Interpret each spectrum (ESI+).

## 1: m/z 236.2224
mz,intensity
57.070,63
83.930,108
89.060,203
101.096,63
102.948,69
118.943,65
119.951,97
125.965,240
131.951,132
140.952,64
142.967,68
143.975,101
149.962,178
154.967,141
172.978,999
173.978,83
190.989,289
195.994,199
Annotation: Best ion formula, uncertain: C12H30NO3+. The call may need more than this one scan. Some main peaks are unassigned, so the spectrum may be mixed. Retention time: 5.0 min.

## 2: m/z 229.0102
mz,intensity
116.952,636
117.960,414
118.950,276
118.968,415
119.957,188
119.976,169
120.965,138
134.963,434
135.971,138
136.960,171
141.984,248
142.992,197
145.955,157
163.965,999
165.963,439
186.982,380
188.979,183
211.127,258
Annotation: Likely inorganic or metal-containing ion. Confidence 0.80. Retention time: 6.8 min.

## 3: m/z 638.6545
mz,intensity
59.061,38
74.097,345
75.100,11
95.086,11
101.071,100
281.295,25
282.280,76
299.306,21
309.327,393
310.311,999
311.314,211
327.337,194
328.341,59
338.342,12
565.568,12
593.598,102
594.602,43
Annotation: Neutral losses: C2H7N to 593.598. Small ions: 101.071 C4H9N2O+, 74.097 C4H12N+. Retention time: 7.1 min.

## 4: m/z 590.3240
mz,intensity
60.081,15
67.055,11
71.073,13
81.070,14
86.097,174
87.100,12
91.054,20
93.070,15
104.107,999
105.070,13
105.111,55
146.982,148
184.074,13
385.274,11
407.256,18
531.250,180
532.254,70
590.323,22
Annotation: Neutral losses: C3H9N to 531.250. Fragment formulas: 531.250 C27H41NaO7P+, 146.982 C2H5NaO4P+, 104.107 C5H14NO+, 86.097 C5H12N+. A weak lead: LPC 22:6, C30H50NO7P, [M+Na]+. Confidence 0.70. Retention time: 5.0 min.

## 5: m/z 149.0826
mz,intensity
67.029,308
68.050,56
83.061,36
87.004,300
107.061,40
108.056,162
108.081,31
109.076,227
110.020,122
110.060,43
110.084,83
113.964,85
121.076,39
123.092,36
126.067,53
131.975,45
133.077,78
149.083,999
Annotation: Fragment formulas: 109.076 C6H9N2+, 108.056 C5H6N3+, 107.061 C6H7N2+, 83.061 C4H7N2+, 68.050 C4H6N+, 67.029 C3H3N2+. The ion is C7H9N4+. Retention time: 6.0 min.

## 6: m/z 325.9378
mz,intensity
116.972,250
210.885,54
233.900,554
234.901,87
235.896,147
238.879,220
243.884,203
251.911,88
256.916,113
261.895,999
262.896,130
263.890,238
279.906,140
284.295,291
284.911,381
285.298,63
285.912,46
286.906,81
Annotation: Likely inorganic or metal-containing ion. Confidence 0.80. Retention time: 5.9 min.

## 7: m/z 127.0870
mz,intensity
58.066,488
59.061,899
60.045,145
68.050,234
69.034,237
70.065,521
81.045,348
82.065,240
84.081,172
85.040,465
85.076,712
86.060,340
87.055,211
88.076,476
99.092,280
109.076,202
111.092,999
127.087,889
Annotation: Neutral losses: CO to 99.092, C2H2O to 85.076, C3H6 to 85.040, C2H6O to 81.045. Assigned ions: 85.076 C4H9N2+, 59.061 C2H7N2+. The ion is C6H11N2O+. Confidence 1.00. Retention time: 6.1 min.

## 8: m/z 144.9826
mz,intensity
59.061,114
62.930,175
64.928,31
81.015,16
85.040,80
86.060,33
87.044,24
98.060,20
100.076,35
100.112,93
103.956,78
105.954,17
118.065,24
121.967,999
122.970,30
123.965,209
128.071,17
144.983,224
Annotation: Likely inorganic or metal-containing ion. Confidence 0.80. Retention time: 5.3 min.

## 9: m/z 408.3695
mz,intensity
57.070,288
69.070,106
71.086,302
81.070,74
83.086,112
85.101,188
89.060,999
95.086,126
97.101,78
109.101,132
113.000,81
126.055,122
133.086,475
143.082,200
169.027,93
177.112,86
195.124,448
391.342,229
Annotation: Assigned ions: 391.342 C22H47O5+, 195.124 C8H19O5+, 109.101 C8H13+, 85.101 C6H13+, 71.086 C5H11+, 57.070 C4H9+. [M+NH4]+ of C22H46O5; a weak lead is 2-[2-[2-(2-tetradecoxyethoxy)ethoxy]ethoxy]ethanol, CCCCCCCCCCCCCCOCCOCCOCCOCCO or something close to it. Likely class: Organooxygen compounds. Confidence 0.66. Retention time: 5.7 min.
Ranked candidates for C22H46O5 [M+NH4]+: 2-[2-[2-(2-tetradecoxyethoxy)ethoxy]ethoxy]ethanol, CCCCCCCCCCCCCCOCCOCCOCCOCCO, p=0.66; something else, p=0.34

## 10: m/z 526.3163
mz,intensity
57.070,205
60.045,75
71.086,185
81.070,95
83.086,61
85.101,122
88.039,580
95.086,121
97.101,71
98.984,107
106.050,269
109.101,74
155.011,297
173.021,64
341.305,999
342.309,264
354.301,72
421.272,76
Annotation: Main product ions: 341.305 C21H41O3+, 155.011 C3H8O5P+, 106.050 C3H8NO3+, 88.039 C3H6NO2+. A weak lead: LPS 18:0, C24H48NO9P, [M+H]+. Confidence 0.60. Retention time: 5.2 min.

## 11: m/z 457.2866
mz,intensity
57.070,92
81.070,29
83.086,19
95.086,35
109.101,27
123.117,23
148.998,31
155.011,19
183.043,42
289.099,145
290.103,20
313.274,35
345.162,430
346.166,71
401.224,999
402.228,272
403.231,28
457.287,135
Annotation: Neutral losses: C4H8 to 401.224. Main product ions: 401.224 C24H34O3P+, 345.162 C20H26O3P+, 289.099 C16H18O3P+, 57.070 C4H9+. Best ion formula, uncertain: C28H42O3P+. Confidence 0.71. Retention time: 5.8 min.
Ranked candidates for C28H41O3P [M+H]+: CC(C)(C)c1cc(C(C)(C)C)c2op(O)oc3c(C(C)(C)C)cc(C(C)(C)C)cc3c2c1, p=0.27; something else, p=0.73

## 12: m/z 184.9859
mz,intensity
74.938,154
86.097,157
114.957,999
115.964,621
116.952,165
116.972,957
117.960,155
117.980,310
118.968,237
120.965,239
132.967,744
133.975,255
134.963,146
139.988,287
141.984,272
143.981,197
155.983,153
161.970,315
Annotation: Likely inorganic or metal-containing ion. Confidence 0.80. Retention time: 5.1 min.

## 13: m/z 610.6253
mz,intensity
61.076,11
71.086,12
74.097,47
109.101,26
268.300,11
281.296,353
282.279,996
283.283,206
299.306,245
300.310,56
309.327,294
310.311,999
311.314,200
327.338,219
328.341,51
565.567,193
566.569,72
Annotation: Neutral losses: C2H7N to 565.567. Best ion formula, uncertain: C38H80N3O2+. This ion alone may not settle the call. Confidence 0.74. Retention time: 6.3 min.

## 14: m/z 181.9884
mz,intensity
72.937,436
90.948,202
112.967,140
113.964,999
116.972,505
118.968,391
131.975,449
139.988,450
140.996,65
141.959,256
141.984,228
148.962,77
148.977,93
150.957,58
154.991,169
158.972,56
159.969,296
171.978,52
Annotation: Likely inorganic or metal-containing ion. Confidence 0.80. Retention time: 5.0 min.

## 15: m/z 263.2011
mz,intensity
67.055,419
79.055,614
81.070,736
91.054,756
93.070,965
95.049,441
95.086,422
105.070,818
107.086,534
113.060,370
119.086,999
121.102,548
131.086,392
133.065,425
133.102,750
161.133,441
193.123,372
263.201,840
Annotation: Main product ions: 119.086 C9H11+, 105.070 C8H9+, 93.070 C7H9+. A weak lead: FA 17:3;O, C17H28O3, [M+H-H2O]+. Confidence 0.68. Retention time: 5.0 min.

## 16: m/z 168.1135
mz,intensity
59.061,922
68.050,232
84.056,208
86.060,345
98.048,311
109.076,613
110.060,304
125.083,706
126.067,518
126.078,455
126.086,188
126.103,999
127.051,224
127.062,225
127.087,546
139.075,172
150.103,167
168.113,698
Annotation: Neutral losses: H2O to 150.103, C2H2O to 126.103, C3H6 to 126.067. Assigned ions: 127.087 C6H11N2O+, 126.103 C6H12N3+, 126.067 C5H8N3O+, 109.076 C6H9N2+, 86.060 C4H8NO+, 59.061 C2H7N2+. Best ion formula, uncertain: C8H14N3O+. Confidence 0.85. Retention time: 6.9 min.

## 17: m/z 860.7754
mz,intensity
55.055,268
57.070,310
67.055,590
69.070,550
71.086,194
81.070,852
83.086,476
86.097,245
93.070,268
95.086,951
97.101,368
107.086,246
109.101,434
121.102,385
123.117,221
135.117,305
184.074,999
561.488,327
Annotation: Small ions: 95.086 C7H11+, 83.086 C6H11+, 81.070 C6H9+, 69.070 C5H9+, 67.055 C5H7+. Retention time: 5.9 min.

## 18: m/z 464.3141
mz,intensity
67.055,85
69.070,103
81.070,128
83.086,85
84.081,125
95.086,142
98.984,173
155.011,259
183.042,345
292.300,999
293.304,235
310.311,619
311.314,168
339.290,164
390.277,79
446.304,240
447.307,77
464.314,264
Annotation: Neutral losses: H2O to 446.304. A weak lead: LPE O-18:2, C23H46NO6P, [M+H]+. A better scan would help confirm this. Confidence 0.52. Retention time: 5.2 min.

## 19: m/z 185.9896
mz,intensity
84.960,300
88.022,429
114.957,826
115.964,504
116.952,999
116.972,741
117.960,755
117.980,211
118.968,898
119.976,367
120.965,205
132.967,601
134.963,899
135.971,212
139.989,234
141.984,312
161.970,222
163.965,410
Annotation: Likely inorganic or metal-containing ion. Confidence 0.80. Retention time: 5.0 min.

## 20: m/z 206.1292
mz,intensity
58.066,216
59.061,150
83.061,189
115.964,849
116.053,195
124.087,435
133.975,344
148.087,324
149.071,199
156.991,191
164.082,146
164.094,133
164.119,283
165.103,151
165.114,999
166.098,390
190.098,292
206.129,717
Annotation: Neutral losses: C2H2O to 164.119, C3H6 to 164.082. Small ions: 166.098 C8H12N3O+, 165.114 C8H13N4+, 164.119 C9H14N3+, 148.087 C8H10N3+, 124.087 C6H10N3+. Retention time: 7.0 min.

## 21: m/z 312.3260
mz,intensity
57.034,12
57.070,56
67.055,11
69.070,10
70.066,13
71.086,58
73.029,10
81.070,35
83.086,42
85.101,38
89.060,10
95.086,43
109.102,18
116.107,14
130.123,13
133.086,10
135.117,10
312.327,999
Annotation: Fragments: 95.086 C7H11+, 83.086 C6H11+, 71.086 C5H11+, 57.070 C4H9+. C20H42NO+; most likely C20H41NO as [M+H]+. No structure assigned. Confidence 0.84. Retention time: 6.0 min.

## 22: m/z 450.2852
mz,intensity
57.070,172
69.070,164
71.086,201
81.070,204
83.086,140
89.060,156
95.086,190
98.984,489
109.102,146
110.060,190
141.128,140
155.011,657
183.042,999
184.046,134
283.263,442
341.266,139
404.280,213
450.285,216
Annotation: Neutral losses: CH2O2 to 404.280. The ion is C25H40NO6+. A better scan would help confirm this. Confidence 0.92. Retention time: 5.8 min.

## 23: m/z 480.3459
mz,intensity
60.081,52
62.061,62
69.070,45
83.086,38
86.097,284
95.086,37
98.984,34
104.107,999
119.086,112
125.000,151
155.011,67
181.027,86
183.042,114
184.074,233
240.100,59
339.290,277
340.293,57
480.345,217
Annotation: Assigned ions: 339.290 C21H39O3+, 184.074 C5H15NO4P+, 104.107 C5H14NO+, 86.097 C5H12N+. C24H51NO6P+; most likely C24H50NO6P as [M+H]+. No structure assigned. Likely class: Glycerophospholipids. Confidence 0.93. Retention time: 5.2 min.

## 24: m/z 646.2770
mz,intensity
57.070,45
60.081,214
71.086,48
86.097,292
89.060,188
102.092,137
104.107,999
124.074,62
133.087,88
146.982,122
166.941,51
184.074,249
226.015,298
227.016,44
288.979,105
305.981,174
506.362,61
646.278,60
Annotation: Small ions: 104.107 C5H14NO+, 102.092 C5H12NO+, 89.060 C4H9O2+, 86.097 C5H12N+, 60.081 C3H10N+. Formula candidates: C30H45N3NaO9S+ 0.09. Retention time: 5.4 min.

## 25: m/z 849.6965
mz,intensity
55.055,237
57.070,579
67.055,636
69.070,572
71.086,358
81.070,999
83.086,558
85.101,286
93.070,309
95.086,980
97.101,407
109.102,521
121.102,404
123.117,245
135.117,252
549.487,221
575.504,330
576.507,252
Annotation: Fragment formulas: 95.086 C7H11+, 83.086 C6H11+, 81.070 C6H9+, 69.070 C5H9+, 67.055 C5H7+, 57.070 C4H9+. Best ion formula, uncertain: C53H94NaO6+. Confidence 0.63. Retention time: 6.7 min.

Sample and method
Organism: Mus musculus
Acquired on: Q Exactive
Study design: Mice were raised for 10 weeks under normal oxygen or intermittent hypoxia.
Material: aorta
Data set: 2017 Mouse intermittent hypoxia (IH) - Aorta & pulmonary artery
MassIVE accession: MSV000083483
